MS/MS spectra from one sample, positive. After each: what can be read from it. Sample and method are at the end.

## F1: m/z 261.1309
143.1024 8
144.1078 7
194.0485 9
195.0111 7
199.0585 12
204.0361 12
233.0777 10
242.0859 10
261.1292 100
Ion formula probably C10H22NaO6+. Another ion of the same compound would help confirm this. Retention 0.8 min.

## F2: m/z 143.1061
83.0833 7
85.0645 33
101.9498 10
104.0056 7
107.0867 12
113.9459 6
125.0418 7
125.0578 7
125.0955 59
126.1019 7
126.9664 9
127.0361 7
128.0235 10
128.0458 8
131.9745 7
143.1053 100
Composition C8H15O2+; not identified further. This scan alone may not settle the call. Retention 0.8 min.

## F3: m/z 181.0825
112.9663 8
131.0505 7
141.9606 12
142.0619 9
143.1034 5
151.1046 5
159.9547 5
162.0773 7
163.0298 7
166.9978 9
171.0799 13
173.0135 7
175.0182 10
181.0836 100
Ion formula probably C8H14NaO3+. This scan alone may not settle the call. Retention 0.9 min.
